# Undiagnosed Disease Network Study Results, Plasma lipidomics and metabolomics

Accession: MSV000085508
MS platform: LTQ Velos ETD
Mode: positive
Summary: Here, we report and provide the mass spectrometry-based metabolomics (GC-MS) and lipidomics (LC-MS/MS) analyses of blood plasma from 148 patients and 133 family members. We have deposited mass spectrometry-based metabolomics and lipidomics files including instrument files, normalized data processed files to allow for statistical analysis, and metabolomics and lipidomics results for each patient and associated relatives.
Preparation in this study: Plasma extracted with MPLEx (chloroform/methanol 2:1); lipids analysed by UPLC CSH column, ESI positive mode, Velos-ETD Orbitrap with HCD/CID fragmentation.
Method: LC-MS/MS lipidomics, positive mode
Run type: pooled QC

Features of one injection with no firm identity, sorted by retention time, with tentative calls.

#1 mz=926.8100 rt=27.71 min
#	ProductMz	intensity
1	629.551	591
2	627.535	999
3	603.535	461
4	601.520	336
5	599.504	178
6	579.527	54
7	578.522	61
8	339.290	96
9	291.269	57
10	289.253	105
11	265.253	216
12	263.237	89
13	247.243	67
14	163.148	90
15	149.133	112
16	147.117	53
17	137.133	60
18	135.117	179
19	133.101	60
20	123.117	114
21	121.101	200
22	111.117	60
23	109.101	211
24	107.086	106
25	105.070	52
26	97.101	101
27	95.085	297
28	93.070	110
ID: Ion formula probably C59H106NO6+.

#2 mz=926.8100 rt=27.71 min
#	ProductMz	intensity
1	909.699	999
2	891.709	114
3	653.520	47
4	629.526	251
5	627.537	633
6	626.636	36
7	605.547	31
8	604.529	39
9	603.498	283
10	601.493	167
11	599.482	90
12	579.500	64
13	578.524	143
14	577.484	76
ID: Ion formula probably C59H106NO6+. What was isolated is the M+2 isotope of that ion.

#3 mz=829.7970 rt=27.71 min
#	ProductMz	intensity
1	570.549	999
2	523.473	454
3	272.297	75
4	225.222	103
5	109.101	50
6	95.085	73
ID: Small ions: 109.101 C8H13+, 95.085 C7H11+. Formula: undetermined. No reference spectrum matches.

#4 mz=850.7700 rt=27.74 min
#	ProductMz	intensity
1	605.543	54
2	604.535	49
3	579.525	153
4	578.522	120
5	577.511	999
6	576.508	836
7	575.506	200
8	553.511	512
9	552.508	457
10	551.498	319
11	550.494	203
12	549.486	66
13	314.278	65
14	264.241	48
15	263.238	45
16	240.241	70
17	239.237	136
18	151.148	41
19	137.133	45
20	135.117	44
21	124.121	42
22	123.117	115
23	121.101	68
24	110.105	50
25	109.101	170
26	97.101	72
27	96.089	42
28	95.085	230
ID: Small ions: 123.117 C9H15+, 121.101 C9H13+, 109.101 C8H13+, 97.101 C7H13+, 95.085 C7H11+. Formula: undetermined. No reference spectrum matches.

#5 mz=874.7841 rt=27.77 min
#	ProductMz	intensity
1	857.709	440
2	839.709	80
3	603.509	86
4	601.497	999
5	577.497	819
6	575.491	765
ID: Ion formula probably C55H104NO6+. Much of the strong signal is not assigned to this ion.

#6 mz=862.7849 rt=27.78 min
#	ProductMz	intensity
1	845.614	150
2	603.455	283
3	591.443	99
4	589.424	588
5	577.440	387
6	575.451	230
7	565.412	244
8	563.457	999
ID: Composition C54H104NO6+; not identified further. A better scan would help confirm this. Much of the strong signal is not assigned to this ion.

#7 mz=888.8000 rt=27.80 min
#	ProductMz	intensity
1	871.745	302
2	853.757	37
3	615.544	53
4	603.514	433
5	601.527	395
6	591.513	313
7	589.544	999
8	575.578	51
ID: Composition C56H106NO6+; not identified further. Likely class: Glycerolipids. A better scan would help confirm this. Confidence 0.96.
Peaks: 589.544 C38H71NO3+•; 575.578 C39H75O2+

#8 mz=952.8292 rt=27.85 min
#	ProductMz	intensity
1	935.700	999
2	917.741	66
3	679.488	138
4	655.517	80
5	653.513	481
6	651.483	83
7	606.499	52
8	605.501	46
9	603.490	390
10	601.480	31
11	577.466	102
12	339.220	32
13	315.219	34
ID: Ion formula probably C61H110NO6+. Much of the strong signal is not assigned to this ion.

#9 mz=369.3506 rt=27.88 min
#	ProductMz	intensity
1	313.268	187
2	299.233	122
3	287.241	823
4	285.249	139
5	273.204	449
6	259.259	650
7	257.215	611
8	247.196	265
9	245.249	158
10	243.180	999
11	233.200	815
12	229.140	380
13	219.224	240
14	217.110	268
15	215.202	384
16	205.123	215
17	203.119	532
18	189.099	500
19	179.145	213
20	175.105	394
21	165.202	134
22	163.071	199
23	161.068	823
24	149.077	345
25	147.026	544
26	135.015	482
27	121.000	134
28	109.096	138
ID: Composition C27H45+; not identified further. A better scan would help confirm this. Much of the strong signal is not assigned to this ion.

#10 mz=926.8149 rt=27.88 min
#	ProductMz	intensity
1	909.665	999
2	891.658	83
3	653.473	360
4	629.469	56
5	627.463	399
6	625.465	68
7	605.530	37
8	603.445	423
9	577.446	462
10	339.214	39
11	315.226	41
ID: Ion formula probably C59H108NO6+. Much of the strong signal is not assigned to this ion.

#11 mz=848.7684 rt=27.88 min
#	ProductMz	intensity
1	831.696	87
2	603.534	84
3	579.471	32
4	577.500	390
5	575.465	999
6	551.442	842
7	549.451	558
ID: Composition C53H102NO6+; not identified further. A better scan would help confirm this. Much of the strong signal is not assigned to this ion.

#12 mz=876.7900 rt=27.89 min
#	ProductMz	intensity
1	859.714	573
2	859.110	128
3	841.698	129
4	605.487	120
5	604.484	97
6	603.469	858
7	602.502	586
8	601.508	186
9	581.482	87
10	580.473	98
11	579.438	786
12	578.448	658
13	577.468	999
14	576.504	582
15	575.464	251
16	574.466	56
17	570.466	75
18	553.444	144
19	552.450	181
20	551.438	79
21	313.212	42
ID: Composition C55H104NO6+; not identified further. What was isolated is the M+2 isotope of that ion.

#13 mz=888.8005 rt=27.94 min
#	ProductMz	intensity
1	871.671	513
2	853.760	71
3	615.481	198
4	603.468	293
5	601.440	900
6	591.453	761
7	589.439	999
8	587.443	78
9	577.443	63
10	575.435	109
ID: Ion formula probably C56H106NO6+. Much of the strong signal is not assigned to this ion.

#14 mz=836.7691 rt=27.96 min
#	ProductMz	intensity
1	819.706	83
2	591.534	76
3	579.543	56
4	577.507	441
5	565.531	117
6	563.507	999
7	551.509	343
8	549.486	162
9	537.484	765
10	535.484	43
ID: Composition C52H102NO6+; not identified further.

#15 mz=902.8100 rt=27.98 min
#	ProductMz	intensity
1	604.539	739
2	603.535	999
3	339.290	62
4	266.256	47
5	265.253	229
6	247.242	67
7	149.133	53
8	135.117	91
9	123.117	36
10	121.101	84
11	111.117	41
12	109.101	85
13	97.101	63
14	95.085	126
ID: Ion formula probably C57H106NO6+.

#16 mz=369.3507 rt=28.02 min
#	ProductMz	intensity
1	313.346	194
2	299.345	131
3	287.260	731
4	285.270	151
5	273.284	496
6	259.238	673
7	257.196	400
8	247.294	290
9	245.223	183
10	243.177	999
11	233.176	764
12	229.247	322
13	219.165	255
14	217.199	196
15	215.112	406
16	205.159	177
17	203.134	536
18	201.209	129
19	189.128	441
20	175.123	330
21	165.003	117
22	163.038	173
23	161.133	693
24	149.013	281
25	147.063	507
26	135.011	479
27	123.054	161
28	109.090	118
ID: Composition C27H45+; not identified further. A better scan would help confirm this. Much of the strong signal is not assigned to this ion.

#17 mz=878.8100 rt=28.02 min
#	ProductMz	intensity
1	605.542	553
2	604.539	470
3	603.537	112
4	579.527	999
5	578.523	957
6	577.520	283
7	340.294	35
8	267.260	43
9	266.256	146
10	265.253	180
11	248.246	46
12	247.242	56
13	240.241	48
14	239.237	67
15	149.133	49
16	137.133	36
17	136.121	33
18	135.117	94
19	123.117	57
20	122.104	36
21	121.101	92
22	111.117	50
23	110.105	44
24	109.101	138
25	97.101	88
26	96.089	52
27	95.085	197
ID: Ion formula probably C55H106NO6+. What was isolated is the M+2 isotope of that ion.

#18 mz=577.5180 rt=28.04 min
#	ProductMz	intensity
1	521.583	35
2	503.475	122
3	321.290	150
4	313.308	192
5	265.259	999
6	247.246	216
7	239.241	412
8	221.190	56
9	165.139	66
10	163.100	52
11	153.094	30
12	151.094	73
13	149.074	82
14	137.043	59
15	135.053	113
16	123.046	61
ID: Ion formula probably C37H69O4+. A better scan would help confirm this. Much of the strong signal is not assigned to this ion.

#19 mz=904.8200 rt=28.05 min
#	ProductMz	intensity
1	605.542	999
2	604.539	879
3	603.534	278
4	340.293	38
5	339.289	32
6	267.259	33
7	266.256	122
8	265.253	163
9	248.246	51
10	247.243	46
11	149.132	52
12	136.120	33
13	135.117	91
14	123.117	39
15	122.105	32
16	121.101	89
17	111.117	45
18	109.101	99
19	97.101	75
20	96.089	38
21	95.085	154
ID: Ion formula probably C57H108NO6+. What was isolated is the M+2 isotope of that ion.
